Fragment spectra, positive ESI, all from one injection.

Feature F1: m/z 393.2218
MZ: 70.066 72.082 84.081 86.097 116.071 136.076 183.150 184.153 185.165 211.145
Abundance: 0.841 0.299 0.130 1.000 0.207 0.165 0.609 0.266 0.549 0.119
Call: By mass alone: 116.071 C5H10NO2+, 86.097 C5H12N+, 84.081 C5H10N+, 72.082 C4H10N+, 70.066 C4H8N+. Often a marker: 86.097 (leucine or isoleucine immonium), 70.066 (proline immonium); isomers are possible. Formula candidates: C21H33N2O3S+ 0.14. Retention 8.7 min.

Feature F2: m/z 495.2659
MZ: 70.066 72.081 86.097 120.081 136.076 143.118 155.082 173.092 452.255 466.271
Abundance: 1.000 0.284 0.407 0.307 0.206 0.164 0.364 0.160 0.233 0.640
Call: By mass alone: 173.092 C7H13N2O3+, 120.081 C8H10N+, 86.097 C5H12N+, 72.081 C4H10N+, 70.066 C4H8N+. Often a marker: 120.081 (phenylalanine immonium), 86.097 (leucine or isoleucine immonium), 70.066 (proline immonium); isomers are possible. Retention 8.7 min.

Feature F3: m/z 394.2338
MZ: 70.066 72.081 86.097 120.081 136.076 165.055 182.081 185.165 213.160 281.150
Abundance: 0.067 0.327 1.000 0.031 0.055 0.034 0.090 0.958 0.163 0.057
ann: [C4H8N+] [C4H10N+] [C5H12N+] - [C8H10NO+] - [C9H12NO3+] [C10H21N2O+] [C11H21N2O2+] [C14H21N2O4+]
Call: Tentatively Leu-Val-Tyr, CC(C)CC(N)C(=O)NC(C(=O)NC(Cc1ccc(O)cc1)C(=O)O)C(C)C or a related isomer (C20H31N3O5, [M+H]+). Class: Polypeptides. Estimated probability 0.52. Retention 8.7 min.
Candidates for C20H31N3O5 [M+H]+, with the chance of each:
Leu-Val-Tyr, CC(C)CC(N)C(=O)NC(C(=O)NC(Cc1ccc(O)cc1)C(=O)O)C(C)C 0.41
Ile-Val-Tyr, CCC(C)C(N)C(=O)NC(C(=O)NC(Cc1ccc(O)cc1)C(=O)O)C(C)C 0.12
not listed 0.47

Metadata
Source: Mus musculus
MS platform: Q-Exactive
Study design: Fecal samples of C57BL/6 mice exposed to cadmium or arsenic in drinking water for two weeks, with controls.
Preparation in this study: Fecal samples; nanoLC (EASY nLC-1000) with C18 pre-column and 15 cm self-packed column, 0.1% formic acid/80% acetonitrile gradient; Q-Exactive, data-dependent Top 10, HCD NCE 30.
Material: feces
Medium: drinking water
Method: nanoLC Q-Exactive positive DDA
Time: 2 weeks exposure
Strain: C57BL/6
Project: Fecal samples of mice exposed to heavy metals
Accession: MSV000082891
